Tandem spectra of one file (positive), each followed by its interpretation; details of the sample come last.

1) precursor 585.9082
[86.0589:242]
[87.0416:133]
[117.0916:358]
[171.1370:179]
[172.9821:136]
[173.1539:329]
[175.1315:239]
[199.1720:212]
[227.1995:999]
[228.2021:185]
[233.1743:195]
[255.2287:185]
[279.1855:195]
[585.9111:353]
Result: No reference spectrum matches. No confident formula. Low-mass fragments fit 173.1539 C10H21O2+, 117.0916 C6H13O2+, 86.0589 C4H8NO+. RT 8.6 min.

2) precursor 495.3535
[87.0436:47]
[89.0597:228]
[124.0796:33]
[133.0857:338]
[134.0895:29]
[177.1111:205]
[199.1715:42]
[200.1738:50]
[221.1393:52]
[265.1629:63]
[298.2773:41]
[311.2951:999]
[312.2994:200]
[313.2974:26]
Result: Tentative composition C24H52N2O6P+. This scan alone may not settle the call. RT 7.9 min.
Peak assignments: 87.0436 C4H7O2+ | 311.2951 C20H39O2+

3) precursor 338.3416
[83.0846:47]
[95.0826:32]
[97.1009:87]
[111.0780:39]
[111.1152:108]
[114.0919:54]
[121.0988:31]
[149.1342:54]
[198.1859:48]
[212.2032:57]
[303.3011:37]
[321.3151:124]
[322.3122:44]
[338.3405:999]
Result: A weak lead: FA 22:1 amide, C22H43NO, [M+H]+. RT 8.3 min.

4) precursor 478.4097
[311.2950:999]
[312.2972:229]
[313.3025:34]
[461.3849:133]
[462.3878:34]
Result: Ion formula C26H56NO6+; adduct and structure open. Some main peaks are unassigned, so the spectrum may be mixed. RT 8.1 min.

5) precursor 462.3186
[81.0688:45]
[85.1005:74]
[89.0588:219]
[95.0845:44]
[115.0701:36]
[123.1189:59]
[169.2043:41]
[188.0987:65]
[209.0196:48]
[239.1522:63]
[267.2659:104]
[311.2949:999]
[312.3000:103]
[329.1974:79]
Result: Tentative composition C27H44NO5+. This scan alone may not settle the call. RT 7.9 min.
Peak assignments: 81.0688 C6H9+ | 85.1005 C6H13+ | 95.0845 C7H11+ | 311.2949 C20H39O2+
Structure candidates for C27H40O5 [M+NH4]+, most likely first: CC1COC2(OC3CC4C5CC(=O)C6CC(O)CCC6(C)C5CCC4(C)C3C2C)C(=O)C1 (0.04) | CC1CCC2(OC1)OC1CC3C4CCC5CC(O)CCC5(C)C4C(=O)C(=O)C3(C)C1C2C (0.04) | CC1COC2(OC3CC4C5CCC6CC(O)CCC6(C)C5CC(=O)C4(C)C3C2C)C(=O)C1 (0.03) | not listed (0.89)

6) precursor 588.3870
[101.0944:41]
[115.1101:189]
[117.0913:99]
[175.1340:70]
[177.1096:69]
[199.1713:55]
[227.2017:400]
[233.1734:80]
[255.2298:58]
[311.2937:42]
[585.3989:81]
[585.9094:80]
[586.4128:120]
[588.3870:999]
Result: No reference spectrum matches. No confident formula. Low-mass fragments fit 117.0913 C6H13O2+. RT 8.6 min.

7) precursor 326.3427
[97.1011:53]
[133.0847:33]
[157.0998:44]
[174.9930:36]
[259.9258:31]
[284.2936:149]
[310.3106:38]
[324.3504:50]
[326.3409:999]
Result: Tentative composition C21H44NO+. RT 8.4 min.
Peak assignments: 97.1011 C7H13+ | 284.2936 C18H38NO+ (C3H6 lost) | 310.3106 C20H40NO+ (CH4 lost) | 326.3409 precursor
Structure candidates for C21H43NO [M+H]+, most likely first: N-propan-2-yloctadecanamide, CCCCCCCCCCCCCCCCCC(=O)NC(C)C (0.13) | not listed (0.87)

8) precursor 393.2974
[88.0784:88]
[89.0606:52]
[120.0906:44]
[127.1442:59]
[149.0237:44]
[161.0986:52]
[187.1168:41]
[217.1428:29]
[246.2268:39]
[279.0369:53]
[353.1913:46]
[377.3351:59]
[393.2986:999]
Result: Tentative composition C24H41O4+. This scan alone may not settle the call. RT 8.3 min.

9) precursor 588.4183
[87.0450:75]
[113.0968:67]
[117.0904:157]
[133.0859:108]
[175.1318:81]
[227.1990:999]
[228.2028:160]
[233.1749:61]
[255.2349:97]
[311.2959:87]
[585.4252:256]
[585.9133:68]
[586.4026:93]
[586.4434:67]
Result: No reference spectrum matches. No confident formula. Low-mass fragments fit 113.0968 C7H13O+. RT 8.6 min.

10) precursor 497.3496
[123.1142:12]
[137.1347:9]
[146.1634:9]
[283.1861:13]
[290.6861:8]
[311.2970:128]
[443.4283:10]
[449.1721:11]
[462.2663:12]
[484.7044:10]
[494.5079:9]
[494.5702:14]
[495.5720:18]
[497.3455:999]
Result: Tentative composition C28H49O7+. This scan alone may not settle the call. RT 8.0 min.

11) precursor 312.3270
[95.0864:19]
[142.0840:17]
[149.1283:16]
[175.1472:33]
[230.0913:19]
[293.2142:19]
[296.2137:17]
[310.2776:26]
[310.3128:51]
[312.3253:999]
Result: Tentative composition C20H42NO+. This scan alone may not settle the call. RT 8.3 min.

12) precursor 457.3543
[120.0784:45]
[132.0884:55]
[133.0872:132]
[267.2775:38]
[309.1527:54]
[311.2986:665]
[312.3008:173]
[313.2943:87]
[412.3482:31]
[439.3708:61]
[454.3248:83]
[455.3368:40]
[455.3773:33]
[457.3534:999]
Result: Tentative composition C26H49O6+. This scan alone may not settle the call. RT 8.1 min.

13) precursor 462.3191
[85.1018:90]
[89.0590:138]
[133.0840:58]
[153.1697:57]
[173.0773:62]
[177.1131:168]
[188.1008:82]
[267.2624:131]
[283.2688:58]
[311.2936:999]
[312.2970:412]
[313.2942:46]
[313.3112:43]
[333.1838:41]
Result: Tentative composition C27H44NO5+. This scan alone may not settle the call. RT 7.9 min.
Peak assignments: 85.1018 C6H13+ | 311.2936 C20H39O2+
Structure candidates for C27H40O5 [M+NH4]+, most likely first: CC1CCC2(OC1)OC1CC3C4CCC5CC(O)CCC5(C)C4C(=O)C(=O)C3(C)C1C2C (0.10) | CC1COC2(OC3CC4C5CCC6CC(O)CCC6(C)C5CC(=O)C4(C)C3C2C)C(=O)C1 (0.08) | Nummularogenin, CC1CCC2(OC1)OC1CC3C4CCC5CC(O)C(=O)CC5(C)C4CC(=O)C3(C)C1C2C (0.05) | Kammogenin, CC1CCC2(OC1)OC1CC3C4CC=C5CC(O)C(O)CC5(C)C4CC(=O)C3(C)C1C2C (0.05) | not listed (0.72)

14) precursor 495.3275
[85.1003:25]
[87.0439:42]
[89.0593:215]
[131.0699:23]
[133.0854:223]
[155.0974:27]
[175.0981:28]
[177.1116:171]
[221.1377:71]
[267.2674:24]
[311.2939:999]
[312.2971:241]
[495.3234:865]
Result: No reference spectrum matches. No confident formula. Low-mass fragments fit 89.0593 C4H9O2+. RT 7.9 min.

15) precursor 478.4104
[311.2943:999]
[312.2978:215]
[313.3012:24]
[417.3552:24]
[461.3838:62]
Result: Ion formula C26H56NO6+; adduct and structure open. Some main peaks are unassigned, so the spectrum may be mixed. RT 8.2 min.

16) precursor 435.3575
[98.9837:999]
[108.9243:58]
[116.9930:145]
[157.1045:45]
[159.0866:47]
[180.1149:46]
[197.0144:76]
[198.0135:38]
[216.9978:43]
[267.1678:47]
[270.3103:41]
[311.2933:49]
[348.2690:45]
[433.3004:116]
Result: [M+H]+ of C24H51O4P; best candidate, uncertain: Tris(2-ethylhexyl)phosphate, CCCCC(CC)COP(=O)(OCC(CC)CCCC)OCC(CC)CCCC. Likely class: Organic phosphoric acids and derivatives. This scan alone may not settle the call. RT 8.2 min.
Peak assignments: 98.9837 H4O4P+
Structure candidates for C24H51O4P [M+H]+, most likely first: Tris(2-ethylhexyl)phosphate, CCCCC(CC)COP(=O)(OCC(CC)CCCC)OCC(CC)CCCC (0.53) | didodecyl hydrogen phosphate, CCCCCCCCCCCCOP(=O)(O)OCCCCCCCCCCCC (0.06) | not listed (0.41)

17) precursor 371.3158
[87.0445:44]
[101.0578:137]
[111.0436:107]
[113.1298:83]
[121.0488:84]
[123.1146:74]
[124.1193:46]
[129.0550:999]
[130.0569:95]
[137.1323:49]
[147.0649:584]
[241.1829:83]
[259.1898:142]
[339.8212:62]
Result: [M+H]+ of C22H42O4; best candidate, uncertain: Di(2-ethylhexyl) adipate, CCCCC(CC)COC(=O)CCCCC(=O)OCC(CC)CCCC. Likely class: Fatty Acyls. RT 8.4 min.
Peak assignments: 87.0445 C4H7O2+ | 111.0436 C6H7O2+ | 121.0488 C4H9O4+ | 129.0550 C6H9O3+ | 137.1323 C10H17+ | 147.0649 C6H11O4+ | 259.1898 C14H27O4+
Structure candidates for C22H42O4 [M+H]+, most likely first: Di(2-ethylhexyl) adipate, CCCCC(CC)COC(=O)CCCCC(=O)OCC(CC)CCCC (0.69) | bis(2,2,4-trimethylpentyl) hexanedioate, CC(C)CC(C)(C)COC(=O)CCCCC(=O)OCC(C)(C)CC(C)C (0.05) | Dioctyl adipate, CCCCCCCCOC(=O)CCCCC(=O)OCCCCCCCC (0.04) | not listed (0.22)

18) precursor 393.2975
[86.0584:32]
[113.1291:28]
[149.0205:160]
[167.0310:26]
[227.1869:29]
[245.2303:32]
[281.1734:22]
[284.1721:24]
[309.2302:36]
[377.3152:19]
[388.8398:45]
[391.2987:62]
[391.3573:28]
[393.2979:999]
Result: Ion formula C22H42NaO4+; adduct and structure open. This scan alone may not settle the call. RT 8.3 min.

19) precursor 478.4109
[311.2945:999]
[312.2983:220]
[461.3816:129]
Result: Ion formula C26H56NO6+; adduct and structure open. Some main peaks are unassigned, so the spectrum may be mixed. RT 8.1 min.

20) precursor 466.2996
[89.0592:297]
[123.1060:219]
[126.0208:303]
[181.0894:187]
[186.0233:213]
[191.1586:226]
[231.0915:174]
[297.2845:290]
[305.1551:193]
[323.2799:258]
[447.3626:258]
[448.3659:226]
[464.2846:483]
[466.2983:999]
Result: Tentative composition C26H44NO4S+. This scan alone may not settle the call. RT 7.9 min.

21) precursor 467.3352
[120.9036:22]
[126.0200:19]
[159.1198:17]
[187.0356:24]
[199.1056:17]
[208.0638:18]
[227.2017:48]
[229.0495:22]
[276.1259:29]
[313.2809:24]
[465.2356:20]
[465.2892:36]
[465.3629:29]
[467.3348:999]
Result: Tentative composition C27H47O6+. This scan alone may not settle the call. RT 8.5 min.

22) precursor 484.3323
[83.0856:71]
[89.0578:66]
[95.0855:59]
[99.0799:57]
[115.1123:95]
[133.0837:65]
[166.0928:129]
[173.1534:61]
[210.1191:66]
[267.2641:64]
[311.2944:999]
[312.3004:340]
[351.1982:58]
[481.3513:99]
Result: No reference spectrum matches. No confident formula. Low-mass fragments fit 115.1123 C7H15O+, 95.0855 C7H11+, 83.0856 C6H11+. RT 7.9 min.

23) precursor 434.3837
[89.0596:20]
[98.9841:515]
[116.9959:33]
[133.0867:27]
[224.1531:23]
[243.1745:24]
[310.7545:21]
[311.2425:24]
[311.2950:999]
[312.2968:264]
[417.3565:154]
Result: Ion formula C24H52NO5+; adduct and structure open. Some main peaks are unassigned, so the spectrum may be mixed. RT 8.2 min.

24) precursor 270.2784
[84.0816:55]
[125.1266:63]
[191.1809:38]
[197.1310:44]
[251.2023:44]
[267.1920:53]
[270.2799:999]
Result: Tentative composition C17H36NO+. This scan alone may not settle the call. RT 8.2 min.

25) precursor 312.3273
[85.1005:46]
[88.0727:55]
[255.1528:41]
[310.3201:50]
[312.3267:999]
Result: Tentative composition C20H42NO+. This scan alone may not settle the call. RT 8.3 min.

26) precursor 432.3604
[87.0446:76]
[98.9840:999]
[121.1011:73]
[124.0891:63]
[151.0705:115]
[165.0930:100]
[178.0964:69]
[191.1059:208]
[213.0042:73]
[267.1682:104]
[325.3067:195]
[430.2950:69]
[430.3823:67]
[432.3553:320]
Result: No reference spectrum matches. No confident formula. Low-mass fragments fit 121.1011 C9H13+, 87.0446 C4H7O2+. RT 8.4 min.

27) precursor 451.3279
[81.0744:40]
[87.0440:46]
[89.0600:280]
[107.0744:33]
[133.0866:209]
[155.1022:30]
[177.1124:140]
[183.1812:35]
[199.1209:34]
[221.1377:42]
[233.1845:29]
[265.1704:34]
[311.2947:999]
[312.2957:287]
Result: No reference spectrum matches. Candidate ion formulas, none certain: C23H47O8+, score 0.31. Low-mass fragments fit 89.0600 C4H9O2+. RT 7.9 min.

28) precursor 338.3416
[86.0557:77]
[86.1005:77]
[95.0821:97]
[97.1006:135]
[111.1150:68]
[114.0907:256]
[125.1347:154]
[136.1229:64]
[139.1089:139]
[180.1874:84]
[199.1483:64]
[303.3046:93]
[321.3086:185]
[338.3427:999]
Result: Likely the lipid FA 22:1 amide (C22H43NO, [M+H]+). RT 8.3 min.

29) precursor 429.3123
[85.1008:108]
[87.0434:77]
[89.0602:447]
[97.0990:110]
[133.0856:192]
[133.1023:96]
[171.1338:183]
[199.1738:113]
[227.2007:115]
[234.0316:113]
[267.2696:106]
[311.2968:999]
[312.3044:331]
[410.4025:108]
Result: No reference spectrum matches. No confident formula. Low-mass fragments fit 89.0602 C4H9O2+, 87.0434 C4H7O2+, 85.1008 C6H13+. RT 7.9 min.

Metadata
Source: Homo sapiens
Acquired on: maXis
Study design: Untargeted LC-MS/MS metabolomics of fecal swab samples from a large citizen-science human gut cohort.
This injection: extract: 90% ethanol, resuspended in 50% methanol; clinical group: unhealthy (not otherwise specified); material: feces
Study: AmericanGut3K dataset
